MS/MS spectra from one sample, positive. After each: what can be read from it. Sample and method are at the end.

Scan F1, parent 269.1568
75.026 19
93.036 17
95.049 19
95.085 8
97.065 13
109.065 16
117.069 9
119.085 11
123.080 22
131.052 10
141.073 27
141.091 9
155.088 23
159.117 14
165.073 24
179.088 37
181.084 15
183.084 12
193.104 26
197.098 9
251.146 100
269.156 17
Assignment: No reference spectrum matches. Formula candidates: C15H25O2S+ 0.90. Under C15H25O2S+: assigned ions: 251.146 C15H23OS+, 197.098 C11H17OS+, 193.104 C12H17S+, 183.084 C10H15OS+, 179.088 C11H15S+, 165.073 C10H13S+, 159.117 C12H15+, 155.088 C9H15S+, 141.091 C8H13O2+, 141.073 C8H13S+, 131.052 C6H11OS+, 123.080 C8H11O+, 119.085 C9H11+, 117.069 C9H9+, 109.065 C7H9O+, 97.065 C6H9O+, 95.085 C7H11+, 95.049 C6H7O+, 93.036 C3H9OS+, 75.026 C3H7S+. Losses from the precursor: H2O to 251.146. RT 693 s. CE 20.

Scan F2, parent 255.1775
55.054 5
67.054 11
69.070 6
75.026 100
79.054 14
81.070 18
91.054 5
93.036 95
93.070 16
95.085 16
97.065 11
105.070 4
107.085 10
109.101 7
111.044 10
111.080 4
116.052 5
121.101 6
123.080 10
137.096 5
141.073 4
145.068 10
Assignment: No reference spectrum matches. Formula candidates: C15H27OS+ 0.56. Under C15H27OS+: fragment formulas: 145.068 C7H13OS+, 141.073 C8H13S+, 137.096 C9H13O+, 123.080 C8H11O+, 121.101 C9H13+, 111.080 C7H11O+, 109.101 C8H13+, 107.085 C8H11+, 105.070 C8H9+, 97.065 C6H9O+, 95.085 C7H11+, 93.070 C7H9+, 93.036 C3H9OS+, 91.054 C7H7+, 81.070 C6H9+, 79.054 C6H7+, 75.026 C3H7S+, 69.070 C5H9+, 67.054 C5H7+, 55.054 C4H7+. RT 693 s. CE 35.

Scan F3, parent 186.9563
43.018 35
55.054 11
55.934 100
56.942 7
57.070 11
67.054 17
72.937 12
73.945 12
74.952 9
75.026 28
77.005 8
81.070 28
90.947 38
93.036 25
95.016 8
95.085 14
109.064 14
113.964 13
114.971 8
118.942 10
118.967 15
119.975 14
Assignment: Reads as iron adduct ion (FeC4H5NO4+). (p = 0.92). RT 693 s. CE 35.

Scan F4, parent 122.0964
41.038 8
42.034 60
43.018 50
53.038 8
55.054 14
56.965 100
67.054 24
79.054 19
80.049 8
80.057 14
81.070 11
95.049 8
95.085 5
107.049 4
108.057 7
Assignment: Tentative composition C8H12N+. Much of the strong signal is not assigned to this ion. RT 694 s. CE 45.

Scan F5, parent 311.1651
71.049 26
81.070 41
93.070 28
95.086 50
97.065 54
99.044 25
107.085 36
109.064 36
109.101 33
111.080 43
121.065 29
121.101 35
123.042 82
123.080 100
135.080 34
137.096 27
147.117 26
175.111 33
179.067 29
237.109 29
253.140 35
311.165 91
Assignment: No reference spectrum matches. No confident formula. Low-mass fragments fit 147.117 C11H15+, 137.096 C9H13O+, 135.080 C9H11O+, 123.080 C8H11O+, 121.101 C9H13+, 121.065 C8H9O+, 111.080 C7H11O+, 109.101 C8H13+, 109.064 C7H9O+, 107.085 C8H11+, 99.044 C5H7O2+, 97.065 C6H9O+, 95.086 C7H11+, 93.070 C7H9+, 81.070 C6H9+, 71.049 C4H7O+. RT 695 s. CE 35.

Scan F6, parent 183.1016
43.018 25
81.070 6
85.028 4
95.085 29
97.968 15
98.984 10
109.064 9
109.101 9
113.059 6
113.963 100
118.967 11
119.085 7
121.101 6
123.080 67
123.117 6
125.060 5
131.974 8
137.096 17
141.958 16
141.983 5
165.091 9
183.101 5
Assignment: C10H15O3+; most likely C10H14O3 as [M+H]+. No structure assigned. Much of the strong signal is not assigned to this ion. RT 695 s. CE 20.

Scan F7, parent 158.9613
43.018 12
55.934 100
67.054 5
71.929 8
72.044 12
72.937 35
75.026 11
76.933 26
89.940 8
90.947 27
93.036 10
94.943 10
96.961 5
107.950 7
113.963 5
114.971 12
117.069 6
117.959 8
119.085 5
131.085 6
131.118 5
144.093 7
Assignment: Reads as iron adduct ion (FeC3H5NO3+). (p = 0.97). RT 695 s. CE 35.

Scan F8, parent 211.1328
43.018 20 <C2H3O+>
69.070 14 <C5H9+>
75.026 12
95.049 18 <C6H7O+>
95.085 17 <C7H11+>
97.064 15 <C6H9O+>
99.044 30 <C5H7O2+>
107.085 23 <C8H11+>
109.065 19 <C7H9O+>
109.101 16 <C8H13+>
111.044 14 <C6H7O2+>
111.080 14 <C7H11O+>
114.971 15
119.085 14 <C9H11+ loss of C3H8O3>
123.080 17 <C8H11O+ loss of C4H8O2>
128.951 100
135.080 14 <C9H11O+ loss of C3H8O2>
147.117 16 <C11H15+ loss of CH2O2 + H2O>
149.060 18 <C9H9O2+ loss of C3H10O>
151.111 39 <C10H15O+ loss of C2H4O2>
193.122 15 <C12H17O2+ loss of H2O>
211.133 14 <C12H19O3+ precursor>
Assignment: C12H19O3+; most likely C12H18O3 as [M+H]+. No structure assigned. (p = 0.93). RT 696 s. CE 20.

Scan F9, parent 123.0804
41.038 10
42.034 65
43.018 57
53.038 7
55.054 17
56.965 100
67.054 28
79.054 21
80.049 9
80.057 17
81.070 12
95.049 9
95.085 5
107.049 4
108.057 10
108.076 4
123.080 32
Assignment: C8H11O+; most likely C8H10O as [M+H]+. No structure assigned. RT 697 s. CE 45.

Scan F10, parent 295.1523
57.070 27 <C4H9+>
83.049 30 <C5H7O+>
93.070 17 <C7H9+>
95.085 18 <C7H11+>
97.065 27 <C6H9O+>
107.049 23 <C7H7O+>
107.085 16 <C8H11+>
109.065 20 <C7H9O+>
109.101 29 <C8H13+>
111.044 37 <C6H7O2+>
119.085 16 <C9H11+>
121.101 22 <C9H13+>
123.041 100 <C5H8NaO2+>
123.080 64 <C8H11O+>
137.096 19 <C9H13O+>
147.080 18 <C10H11O+>
153.054 27 <C8H9O3+>
175.112 18 <C12H15O+>
181.083 22 <C8H14NaO3+>
193.086 21 <C11H13O3+>
237.110 33 <C11H18NaO4+ loss of C3H6O>
295.152 16 <C14H24NaO5+ precursor>
Assignment: Tentative composition C14H24NaO5+. A better scan would help confirm this. (p = 0.73). RT 697 s. CE 35.

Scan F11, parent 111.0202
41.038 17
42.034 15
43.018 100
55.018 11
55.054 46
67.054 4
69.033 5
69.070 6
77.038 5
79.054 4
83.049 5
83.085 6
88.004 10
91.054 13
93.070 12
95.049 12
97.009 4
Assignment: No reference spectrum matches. No confident formula. Low-mass fragments fit 55.018 C3H3O+, 43.018 C2H3O+. RT 697 s. CE 35.

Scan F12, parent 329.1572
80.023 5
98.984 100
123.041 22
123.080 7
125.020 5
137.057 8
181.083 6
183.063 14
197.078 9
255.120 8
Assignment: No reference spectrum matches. Formula candidates: C14H26NaO7+ 0.29. Low-mass fragments fit 123.080 C8H11O+. RT 698 s. CE 35.

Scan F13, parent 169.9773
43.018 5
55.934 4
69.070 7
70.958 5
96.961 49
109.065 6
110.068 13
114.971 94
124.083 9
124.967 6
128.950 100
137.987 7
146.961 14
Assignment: Reads as inorganic or metal-containing ion. (p = 0.80). RT 698 s. CE 20.

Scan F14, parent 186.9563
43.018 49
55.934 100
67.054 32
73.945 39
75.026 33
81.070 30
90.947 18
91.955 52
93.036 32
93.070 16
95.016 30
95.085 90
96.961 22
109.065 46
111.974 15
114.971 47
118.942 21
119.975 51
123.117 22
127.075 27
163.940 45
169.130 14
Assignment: Reads as iron adduct ion (FeC4H5NO4+). (p = 0.86). RT 698 s. CE 20.

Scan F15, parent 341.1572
55.054 19 <C4H7+>
69.070 18 <C5H9+>
81.070 18 <C6H9+>
95.086 24 <C7H11+>
97.065 35 <C6H9O+>
109.065 24 <C7H9O+>
111.044 23 <C6H7O2+>
111.081 18 <C7H11O+>
113.059 16 <C6H9O2+>
121.101 19 <C9H13+>
123.041 61 <C5H8NaO2+>
123.080 45 <C8H11O+>
127.075 17 <C7H11O2+>
137.057 22 <C6H10NaO2+>
181.084 30 <C8H14NaO3+>
183.063 62 <C7H12NaO4+>
189.005 20
193.084 47 <C9H14NaO3+>
197.078 29 <C8H14NaO4+>
209.078 100 <C9H14NaO4+>
281.704 17
312.137 16
Assignment: C15H26NaO7+; most likely C15H26O7 as [M+Na]+. No structure assigned. A better scan would help confirm this. (p = 0.74). RT 698 s. CE 35.

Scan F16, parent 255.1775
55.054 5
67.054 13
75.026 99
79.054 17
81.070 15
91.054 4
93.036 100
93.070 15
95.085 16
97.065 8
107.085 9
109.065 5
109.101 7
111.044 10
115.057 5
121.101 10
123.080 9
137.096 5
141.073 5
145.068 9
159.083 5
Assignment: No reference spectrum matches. Formula candidates: C15H27OS+ 0.81. Under C15H27OS+: fragments: 159.083 C8H15OS+, 145.068 C7H13OS+, 141.073 C8H13S+, 137.096 C9H13O+, 123.080 C8H11O+, 121.101 C9H13+, 115.057 C6H11S+, 109.101 C8H13+, 109.065 C7H9O+, 107.085 C8H11+, 97.065 C6H9O+, 95.085 C7H11+, 93.070 C7H9+, 93.036 C3H9OS+, 91.054 C7H7+, 81.070 C6H9+, 79.054 C6H7+, 75.026 C3H7S+, 67.054 C5H7+, 55.054 C4H7+. RT 699 s. CE 35.

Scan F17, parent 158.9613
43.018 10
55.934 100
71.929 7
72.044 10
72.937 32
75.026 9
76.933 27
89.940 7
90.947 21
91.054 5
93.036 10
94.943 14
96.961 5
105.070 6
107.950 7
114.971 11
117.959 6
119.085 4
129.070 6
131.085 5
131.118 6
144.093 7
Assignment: Reads as iron adduct ion (FeC3H5NO3+). (p = 0.97). RT 700 s. CE 35.

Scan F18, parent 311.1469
69.070 25 <C5H9+>
81.070 27 <C6H9+>
93.070 28 <C7H9+>
95.049 27 <C6H7O+>
95.085 38 <C7H11+>
97.065 46 <C6H9O+>
99.044 29 <C5H7O2+>
107.085 46 <C8H11+>
109.065 38 <C7H9O+>
109.101 36 <C8H13+>
111.044 34 <C6H7O2+>
111.080 42 <C7H11O+>
113.060 27 <C6H9O2+>
123.041 100 <C5H8NaO2+>
123.080 94 <C8H11O+>
125.059 27 <C7H9O2+>
159.117 26 <C12H15+>
163.073 24 <C8H12NaO2+>
179.067 54 <C8H12NaO3+>
195.100 40 <C9H16NaO3+>
237.109 25 <C11H18NaO4+ loss of C3H6O2>
253.141 47 <C12H22NaO4+ loss of C2H2O2>
Assignment: Tentative composition C14H24NaO6+. This spectrum alone may not be enough to confirm it. (p = 0.74) The spectrum may be mixed. RT 701 s. CE 35.

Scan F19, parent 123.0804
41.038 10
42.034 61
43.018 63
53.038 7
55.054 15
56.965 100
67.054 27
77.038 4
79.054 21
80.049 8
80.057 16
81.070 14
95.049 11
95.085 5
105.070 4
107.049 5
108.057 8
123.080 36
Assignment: C8H11O+; most likely C8H10O as [M+H]+. No structure assigned. RT 701 s. CE 45.

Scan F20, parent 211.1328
43.018 34 <C2H3O+>
93.070 18 <C7H9+>
95.085 14 <C7H11+>
96.961 13
99.044 28 <C5H7O2+>
107.085 28 <C8H11+>
109.065 25 <C7H9O+>
109.101 24 <C8H13+>
111.080 20 <C7H11O+>
113.060 20 <C6H9O2+ loss of C6H10O>
114.972 13
119.085 14 <C9H11+ loss of C3H8O3>
123.080 26 <C8H11O+ loss of C4H8O2>
125.096 17 <C8H13O+ loss of C4H6O2>
128.951 100
133.101 14 <C10H13+ loss of C2H6O3>
135.080 16 <C9H11O+ loss of C3H8O2>
137.096 12 <C9H13O+ loss of C3H6O2>
151.112 51 <C10H15O+ loss of C2H4O2>
153.091 12 <C9H13O2+ loss of C3H6O>
193.122 22 <C12H17O2+ loss of H2O>
211.132 17 <C12H19O3+ precursor>
Assignment: Composition C12H19O3+; not identified further. (p = 0.99). RT 702 s. CE 20.

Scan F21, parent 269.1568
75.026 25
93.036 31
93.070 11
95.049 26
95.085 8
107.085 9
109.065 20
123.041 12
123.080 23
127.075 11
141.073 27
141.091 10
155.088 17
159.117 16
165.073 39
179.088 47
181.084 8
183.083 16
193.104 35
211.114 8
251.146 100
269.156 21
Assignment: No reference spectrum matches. Formula candidates: C15H25O2S+ 0.87. Under C15H25O2S+: peaks explained: 251.146 C15H23OS+, 211.114 C12H19OS+, 193.104 C12H17S+, 183.083 C10H15OS+, 179.088 C11H15S+, 165.073 C10H13S+, 159.117 C12H15+, 155.088 C9H15S+, 141.091 C8H13O2+, 141.073 C8H13S+, 127.075 C7H11O2+, 123.080 C8H11O+, 109.065 C7H9O+, 107.085 C8H11+, 95.085 C7H11+, 95.049 C6H7O+, 93.070 C7H9+, 93.036 C3H9OS+, 75.026 C3H7S+. Losses from the precursor: H2O to 251.146. RT 702 s. CE 20.

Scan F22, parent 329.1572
80.023 4
98.984 100
123.041 14 <C5H8NaO2+>
137.057 9 <C6H10NaO2+>
181.083 6 <C8H14NaO3+>
183.063 12 <C7H12NaO4+>
197.078 8 <C8H14NaO4+>
255.120 5 <C11H20NaO5+ loss of C3H6O2>
Assignment: Tentative composition C14H26NaO7+. This spectrum alone may not be enough to confirm it. (p = 0.57). RT 703 s. CE 35.

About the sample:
Source: Homo sapiens
Instrument: Thermo Orbitrap Fusion Lumos Tribrid
Health: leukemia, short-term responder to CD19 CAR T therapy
Method: reversed-phase positive mode
Treatment: rapamycin (mTOR inhibitor)
Material: CAR-T cells
Sample metadata: outcome: Short term responders
Data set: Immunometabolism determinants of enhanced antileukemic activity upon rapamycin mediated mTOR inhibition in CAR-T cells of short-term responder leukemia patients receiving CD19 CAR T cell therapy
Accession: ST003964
